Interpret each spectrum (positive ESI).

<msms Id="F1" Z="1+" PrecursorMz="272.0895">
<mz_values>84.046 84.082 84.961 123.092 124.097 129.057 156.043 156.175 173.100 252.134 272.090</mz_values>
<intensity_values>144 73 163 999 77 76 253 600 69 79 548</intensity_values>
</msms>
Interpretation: Fragments with one fitting formula: 123.092 C7H11N2+. Elutes at 69 s.

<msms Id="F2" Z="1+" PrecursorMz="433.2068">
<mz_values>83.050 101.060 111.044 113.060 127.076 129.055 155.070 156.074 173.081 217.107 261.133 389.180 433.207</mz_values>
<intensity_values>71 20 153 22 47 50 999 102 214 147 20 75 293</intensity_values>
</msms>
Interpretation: Tentatively 1,4,7,14,17,20-hexaoxacyclohexacosane-8,13,21,26-tetrone, O=C1CCCCC(=O)OCCOCCOC(=O)CCCCC(=O)OCCOCCO1 (C20H32O10, [M+H]+). Class: Carboxylic acids and derivatives. Elutes at 69 s.
Peak assignments: 83.050 C5H7O+; 111.044 C6H7O2+; 127.076 C7H11O2+; 129.055 C6H9O3+; 217.107 C10H17O5+; 389.180 C18H29O9+ (C2H4O lost); 433.207 C20H33O10+ precursor
Possible structures for C20H32O10 [M+H]+ (probability): 1,4,7,14,17,20-hexaoxacyclohexacosane-8,13,21,26-tetrone, O=C1CCCCC(=O)OCCOCCOC(=O)CCCCC(=O)OCCOCCO1: 0.67; something else: 0.33

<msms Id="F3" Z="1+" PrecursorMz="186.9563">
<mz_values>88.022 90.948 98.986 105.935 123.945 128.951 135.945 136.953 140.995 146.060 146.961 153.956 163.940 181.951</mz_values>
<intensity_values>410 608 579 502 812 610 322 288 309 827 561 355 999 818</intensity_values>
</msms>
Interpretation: Likely inorganic or metal-containing ion. Elutes at 69 s.

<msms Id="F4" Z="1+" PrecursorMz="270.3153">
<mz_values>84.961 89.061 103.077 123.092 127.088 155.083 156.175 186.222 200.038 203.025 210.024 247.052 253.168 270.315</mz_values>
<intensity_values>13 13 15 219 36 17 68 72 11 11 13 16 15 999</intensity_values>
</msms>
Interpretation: Ion formula probably C18H40N+. Elutes at 70 s.

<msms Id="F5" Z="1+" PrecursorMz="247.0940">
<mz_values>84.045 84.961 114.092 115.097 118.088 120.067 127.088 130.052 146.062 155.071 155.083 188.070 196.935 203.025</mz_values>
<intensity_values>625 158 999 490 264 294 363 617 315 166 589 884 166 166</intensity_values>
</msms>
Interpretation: Fragments with one fitting formula: 84.045 C4H6NO+. Often a marker: 84.045 (glutamate or glutamine fragment); isomers are possible. Elutes at 70 s.

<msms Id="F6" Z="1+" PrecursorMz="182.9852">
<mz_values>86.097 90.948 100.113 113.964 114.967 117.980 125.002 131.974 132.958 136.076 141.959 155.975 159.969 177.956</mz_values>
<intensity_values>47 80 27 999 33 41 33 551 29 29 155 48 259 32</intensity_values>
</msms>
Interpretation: Likely inorganic or metal-containing ion. Elutes at 70 s.

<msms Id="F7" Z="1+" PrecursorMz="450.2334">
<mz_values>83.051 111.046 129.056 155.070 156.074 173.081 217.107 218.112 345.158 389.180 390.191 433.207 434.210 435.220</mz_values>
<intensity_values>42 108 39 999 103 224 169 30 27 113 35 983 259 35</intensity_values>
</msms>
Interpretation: [M+NH4]+ of C20H32O10, probably 1,4,7,14,17,20-hexaoxacyclohexacosane-8,13,21,26-tetrone, O=C1CCCCC(=O)OCCOCCOC(=O)CCCCC(=O)OCCOCCO1. Class: Carboxylic acids and derivatives. Elutes at 71 s.
Peak assignments: 217.107 C10H17O5+; 389.180 C18H29O9+ (C2H7NO lost); 433.207 C20H33O10+ (NH3 lost)
Possible structures for C20H32O10 [M+NH4]+ (probability): 1,4,7,14,17,20-hexaoxacyclohexacosane-8,13,21,26-tetrone, O=C1CCCCC(=O)OCCOCCOC(=O)CCCCC(=O)OCCOCCO1: 0.74; something else: 0.26

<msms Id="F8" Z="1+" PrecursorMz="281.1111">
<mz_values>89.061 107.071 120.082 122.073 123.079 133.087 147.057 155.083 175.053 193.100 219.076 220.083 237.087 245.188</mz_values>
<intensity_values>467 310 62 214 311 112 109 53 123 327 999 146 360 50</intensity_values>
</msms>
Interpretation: Ion formula probably C13H17N2O5+. A better scan would help confirm this. Elutes at 71 s.
Peak assignments: 107.071 C4H11O3+ (C9H6N2O2 lost); 120.082 C8H10N+ (C5H7NO5 lost); 122.073 C8H10O+•; 219.076 C11H11N2O3+ (C2H6O2 lost); 237.087 C11H13N2O4+ (C2H4O lost)
Possible structures for C13H18N2O6 [M+H-H2O]+ (probability): Cc1ccc(NC(=O)OCCO)cc1NC(=O)OCCO: 0.16; something else: 0.84

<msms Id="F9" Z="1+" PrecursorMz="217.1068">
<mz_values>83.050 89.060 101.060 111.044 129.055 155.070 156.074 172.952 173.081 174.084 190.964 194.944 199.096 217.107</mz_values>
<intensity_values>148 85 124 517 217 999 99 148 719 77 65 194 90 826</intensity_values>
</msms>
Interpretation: Tentatively Lactone G (AA-DEG), O=C1CCCCC(=O)OCCOCCO1 (C10H16O5, [M+H]+). Elutes at 72 s.
Peak assignments: 83.050 C5H7O+ (C5H10O4 lost); 89.060 C4H9O2+ (C6H8O3 lost); 101.060 C5H9O2+ (C5H8O3 lost); 111.044 C6H7O2+ (C4H10O3 lost); 129.055 C6H9O3+ (C4H8O2 lost); 199.096 C10H15O4+ (H2O lost); 217.107 C10H17O5+ precursor
Possible structures for C10H16O5 [M+H]+ (probability): Lactone G (AA-DEG), O=C1CCCCC(=O)OCCOCCO1: 0.62; something else: 0.38

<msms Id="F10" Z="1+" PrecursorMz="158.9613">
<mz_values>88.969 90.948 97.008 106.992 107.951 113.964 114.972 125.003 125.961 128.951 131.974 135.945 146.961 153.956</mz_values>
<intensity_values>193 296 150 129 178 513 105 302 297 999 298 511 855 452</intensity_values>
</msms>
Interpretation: Likely inorganic or metal-containing ion. Elutes at 72 s.

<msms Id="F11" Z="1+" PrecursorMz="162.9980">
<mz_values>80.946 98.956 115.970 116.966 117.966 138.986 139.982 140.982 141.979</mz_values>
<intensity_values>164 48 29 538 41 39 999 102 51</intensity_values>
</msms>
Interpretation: Likely inorganic or metal-containing ion. Elutes at 72 s.

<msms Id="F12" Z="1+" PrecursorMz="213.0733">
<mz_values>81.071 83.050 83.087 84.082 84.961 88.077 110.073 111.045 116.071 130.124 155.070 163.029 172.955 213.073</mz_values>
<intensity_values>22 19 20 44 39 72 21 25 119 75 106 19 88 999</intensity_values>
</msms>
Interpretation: Fragments with one fitting formula: 83.087 C6H11+, 83.050 C5H7O+, 81.071 C6H9+. Elutes at 73 s.

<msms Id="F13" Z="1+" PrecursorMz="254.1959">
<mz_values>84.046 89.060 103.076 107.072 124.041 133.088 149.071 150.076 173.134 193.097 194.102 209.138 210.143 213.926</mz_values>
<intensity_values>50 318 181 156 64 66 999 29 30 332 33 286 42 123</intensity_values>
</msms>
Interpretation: Ion formula probably C11H28NO5+. A better scan would help confirm this. Some main peaks are unassigned, so the spectrum may be mixed. Elutes at 73 s.

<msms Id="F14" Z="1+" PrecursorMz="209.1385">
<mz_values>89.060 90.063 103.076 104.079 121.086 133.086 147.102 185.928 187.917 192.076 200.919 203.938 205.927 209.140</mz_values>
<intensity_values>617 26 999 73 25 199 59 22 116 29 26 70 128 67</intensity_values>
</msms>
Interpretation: [M+H]+ of C9H20O5, probably COCCOCCOCCOCCO. Class: Organooxygen compounds. Elutes at 74 s.
Peak assignments: 89.060 C4H9O2+ (C5H12O3 lost); 103.076 C5H11O2+ from *CCOCCOC; 147.102 C7H15O3+ from *CCOCCOCCOC; 209.140 C9H21O5+ precursor
Possible structures for C9H20O5 [M+H]+ (probability): COCCOCCOCCOCCO: 0.73; something else: 0.27

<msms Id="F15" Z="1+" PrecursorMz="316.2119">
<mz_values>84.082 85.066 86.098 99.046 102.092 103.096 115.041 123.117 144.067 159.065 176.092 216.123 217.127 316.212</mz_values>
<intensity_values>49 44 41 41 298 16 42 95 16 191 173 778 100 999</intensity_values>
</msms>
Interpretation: Tentatively COC(=O)CCC(=O)OCCN1C(C)(C)CC(O)CC1(C)C (C16H29NO5, [M+H]+). Elutes at 74 s.
Peak assignments: 102.092 C5H12NO+; 123.117 C9H15+ (C7H15NO5 lost); 159.065 C7H11O4+ (C9H19NO lost); 176.092 C7H14NO4+ (C9H16O lost); 216.123 C10H18NO4+ (C6H12O lost); 316.212 C16H30NO5+ precursor
Possible structures for C16H29NO5 [M+H]+ (probability): COC(=O)CCC(=O)OCCN1C(C)(C)CC(O)CC1(C)C: 0.64; C=C(CC(=O)OC)OOCCN1C(C)(C)CC(O)CC1(C)C: 0.06; COC(=O)CCC(=O)OCCN1C(C)(C)CCC(O)C1(C)C: 0.03; something else: 0.27

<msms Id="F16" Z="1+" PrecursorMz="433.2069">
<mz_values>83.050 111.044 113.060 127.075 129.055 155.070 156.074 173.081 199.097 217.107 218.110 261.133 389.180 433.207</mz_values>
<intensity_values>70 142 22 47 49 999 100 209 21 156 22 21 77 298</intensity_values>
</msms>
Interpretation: Tentatively 1,4,7,14,17,20-hexaoxacyclohexacosane-8,13,21,26-tetrone, O=C1CCCCC(=O)OCCOCCOC(=O)CCCCC(=O)OCCOCCO1 (C20H32O10, [M+H]+). Class: Carboxylic acids and derivatives. Elutes at 75 s.
Peak assignments: 83.050 C5H7O+; 111.044 C6H7O2+; 127.075 C7H11O2+; 129.055 C6H9O3+; 217.107 C10H17O5+; 389.180 C18H29O9+ (C2H4O lost); 433.207 C20H33O10+ precursor
Possible structures for C20H32O10 [M+H]+ (probability): 1,4,7,14,17,20-hexaoxacyclohexacosane-8,13,21,26-tetrone, O=C1CCCCC(=O)OCCOCCOC(=O)CCCCC(=O)OCCOCCO1: 0.67; something else: 0.33

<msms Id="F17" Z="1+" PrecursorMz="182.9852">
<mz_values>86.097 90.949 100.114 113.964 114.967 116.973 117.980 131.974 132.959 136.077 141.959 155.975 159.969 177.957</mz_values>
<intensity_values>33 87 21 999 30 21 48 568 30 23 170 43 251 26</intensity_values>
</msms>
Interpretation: Likely inorganic or metal-containing ion. Elutes at 76 s.

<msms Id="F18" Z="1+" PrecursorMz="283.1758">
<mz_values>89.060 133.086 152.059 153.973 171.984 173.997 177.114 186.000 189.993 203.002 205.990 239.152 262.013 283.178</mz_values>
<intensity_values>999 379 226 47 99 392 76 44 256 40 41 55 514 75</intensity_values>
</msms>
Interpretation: Tentatively Hexaethylene glycol, OCCOCCOCCOCCOCCOCCO (C12H26O7, [M+H]+). Some main peaks are unassigned, so the spectrum may be mixed. Elutes at 77 s.

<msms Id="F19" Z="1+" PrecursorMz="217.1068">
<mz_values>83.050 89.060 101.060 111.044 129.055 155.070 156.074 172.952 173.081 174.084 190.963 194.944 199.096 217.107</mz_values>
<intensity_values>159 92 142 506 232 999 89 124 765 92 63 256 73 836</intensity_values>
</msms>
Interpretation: Tentatively Lactone G (AA-DEG), O=C1CCCCC(=O)OCCOCCO1 (C10H16O5, [M+H]+). Elutes at 78 s.
Peak assignments: 83.050 C5H7O+ (C5H10O4 lost); 89.060 C4H9O2+ (C6H8O3 lost); 101.060 C5H9O2+ (C5H8O3 lost); 111.044 C6H7O2+ (C4H10O3 lost); 129.055 C6H9O3+ (C4H8O2 lost); 199.096 C10H15O4+ (H2O lost); 217.107 C10H17O5+ precursor
Possible structures for C10H16O5 [M+H]+ (probability): Lactone G (AA-DEG), O=C1CCCCC(=O)OCCOCCO1: 0.62; something else: 0.38

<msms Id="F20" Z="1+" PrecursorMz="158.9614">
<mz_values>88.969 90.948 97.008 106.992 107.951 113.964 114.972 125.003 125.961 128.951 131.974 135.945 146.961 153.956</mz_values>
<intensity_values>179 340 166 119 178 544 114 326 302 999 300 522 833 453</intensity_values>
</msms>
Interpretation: Likely inorganic or metal-containing ion. Elutes at 78 s.

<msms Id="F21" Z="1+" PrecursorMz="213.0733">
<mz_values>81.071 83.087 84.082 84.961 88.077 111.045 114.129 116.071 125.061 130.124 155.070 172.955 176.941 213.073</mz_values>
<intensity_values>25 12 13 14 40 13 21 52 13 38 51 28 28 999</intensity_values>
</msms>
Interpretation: Fragments with one fitting formula: 83.087 C6H11+, 81.071 C6H9+. Elutes at 79 s.

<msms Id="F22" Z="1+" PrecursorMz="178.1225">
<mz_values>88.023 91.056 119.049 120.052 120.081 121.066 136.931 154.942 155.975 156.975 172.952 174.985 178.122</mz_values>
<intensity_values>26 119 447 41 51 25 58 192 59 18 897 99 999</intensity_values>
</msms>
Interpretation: Ion formula probably C11H16NO+. Elutes at 80 s.

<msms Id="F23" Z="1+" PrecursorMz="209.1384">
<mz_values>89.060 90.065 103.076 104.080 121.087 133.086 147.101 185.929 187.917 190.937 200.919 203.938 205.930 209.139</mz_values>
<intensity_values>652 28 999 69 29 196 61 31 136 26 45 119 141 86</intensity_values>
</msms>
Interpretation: [M+H]+ of C9H20O5, probably COCCOCCOCCOCCO. Class: Organooxygen compounds. Elutes at 80 s.
Peak assignments: 89.060 C4H9O2+ (C5H12O3 lost); 103.076 C5H11O2+ from *CCOCCOC; 147.101 C7H15O3+ from *CCOCCOCCOC; 209.139 C9H21O5+ precursor
Possible structures for C9H20O5 [M+H]+ (probability): COCCOCCOCCOCCO: 0.73; something else: 0.27

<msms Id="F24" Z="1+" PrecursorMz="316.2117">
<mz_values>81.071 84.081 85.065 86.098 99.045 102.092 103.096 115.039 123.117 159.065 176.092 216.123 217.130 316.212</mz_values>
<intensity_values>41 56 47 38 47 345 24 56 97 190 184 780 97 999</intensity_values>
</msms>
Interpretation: Tentatively COC(=O)CCC(=O)OCCN1C(C)(C)CC(O)CC1(C)C (C16H29NO5, [M+H]+). Elutes at 81 s.
Peak assignments: 81.071 C6H9+; 84.081 C5H10N+; 85.065 C5H9O+; 99.045 C5H7O2+; 102.092 C5H12NO+; 115.039 C5H7O3+; 123.117 C9H15+ (C7H15NO5 lost); 159.065 C7H11O4+ (C9H19NO lost); 176.092 C7H14NO4+ (C9H16O lost); 216.123 C10H18NO4+ (C6H12O lost); 316.212 C16H30NO5+ precursor
Possible structures for C16H29NO5 [M+H]+ (probability): COC(=O)CCC(=O)OCCN1C(C)(C)CC(O)CC1(C)C: 0.64; C=C(CC(=O)OC)OOCCN1C(C)(C)CC(O)CC1(C)C: 0.06; COC(=O)CCC(=O)OCCN1C(C)(C)CCC(O)C1(C)C: 0.03; something else: 0.27

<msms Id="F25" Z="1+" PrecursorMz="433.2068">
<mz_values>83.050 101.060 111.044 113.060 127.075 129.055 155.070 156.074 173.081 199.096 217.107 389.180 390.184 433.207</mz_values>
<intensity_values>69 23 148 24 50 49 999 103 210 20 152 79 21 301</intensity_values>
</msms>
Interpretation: Tentatively 1,4,7,14,17,20-hexaoxacyclohexacosane-8,13,21,26-tetrone, O=C1CCCCC(=O)OCCOCCOC(=O)CCCCC(=O)OCCOCCO1 (C20H32O10, [M+H]+). Class: Carboxylic acids and derivatives. Elutes at 81 s.
Peak assignments: 83.050 C5H7O+; 111.044 C6H7O2+; 127.075 C7H11O2+; 129.055 C6H9O3+; 217.107 C10H17O5+; 389.180 C18H29O9+ (C2H4O lost); 433.207 C20H33O10+ precursor
Possible structures for C20H32O10 [M+H]+ (probability): 1,4,7,14,17,20-hexaoxacyclohexacosane-8,13,21,26-tetrone, O=C1CCCCC(=O)OCCOCCOC(=O)CCCCC(=O)OCCOCCO1: 0.67; something else: 0.33

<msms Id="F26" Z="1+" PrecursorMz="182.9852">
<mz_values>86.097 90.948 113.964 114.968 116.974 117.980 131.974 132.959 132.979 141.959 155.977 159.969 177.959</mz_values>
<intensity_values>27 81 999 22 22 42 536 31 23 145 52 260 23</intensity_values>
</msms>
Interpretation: Likely inorganic or metal-containing ion. Elutes at 82 s.

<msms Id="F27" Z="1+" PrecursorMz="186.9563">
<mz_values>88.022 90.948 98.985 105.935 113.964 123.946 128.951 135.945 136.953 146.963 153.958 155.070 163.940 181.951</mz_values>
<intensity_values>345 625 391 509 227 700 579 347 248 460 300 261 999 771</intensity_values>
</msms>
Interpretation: Likely inorganic or metal-containing ion. Elutes at 82 s.

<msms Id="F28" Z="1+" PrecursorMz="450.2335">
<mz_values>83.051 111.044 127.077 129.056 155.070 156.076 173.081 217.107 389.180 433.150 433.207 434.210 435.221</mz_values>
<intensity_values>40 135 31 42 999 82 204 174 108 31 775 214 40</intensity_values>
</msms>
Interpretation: [M+NH4]+ of C20H32O10, probably 1,4,7,14,17,20-hexaoxacyclohexacosane-8,13,21,26-tetrone, O=C1CCCCC(=O)OCCOCCOC(=O)CCCCC(=O)OCCOCCO1. Class: Carboxylic acids and derivatives. Elutes at 83 s.
Peak assignments: 111.044 C6H7O2+; 217.107 C10H17O5+; 389.180 C18H29O9+ (C2H7NO lost); 433.207 C20H33O10+ (NH3 lost)
Possible structures for C20H32O10 [M+NH4]+ (probability): 1,4,7,14,17,20-hexaoxacyclohexacosane-8,13,21,26-tetrone, O=C1CCCCC(=O)OCCOCCOC(=O)CCCCC(=O)OCCOCCO1: 0.74; something else: 0.26

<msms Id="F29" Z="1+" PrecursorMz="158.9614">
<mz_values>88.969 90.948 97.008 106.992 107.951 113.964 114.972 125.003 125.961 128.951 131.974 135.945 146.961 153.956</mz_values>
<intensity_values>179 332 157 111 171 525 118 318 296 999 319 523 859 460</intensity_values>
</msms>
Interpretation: Likely inorganic or metal-containing ion. Elutes at 84 s.

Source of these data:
Sample origin: Homo sapiens
Acquired on: Q Exactive
Preparation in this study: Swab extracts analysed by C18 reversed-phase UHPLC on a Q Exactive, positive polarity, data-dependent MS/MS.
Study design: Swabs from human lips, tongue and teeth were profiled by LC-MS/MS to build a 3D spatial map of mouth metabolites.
Material: mouth swab
Method: C18 RP-UHPLC, Q Exactive, positive mode
Project: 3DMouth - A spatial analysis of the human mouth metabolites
Keywords: Human, Swab, Mouth, Teeth
MassIVE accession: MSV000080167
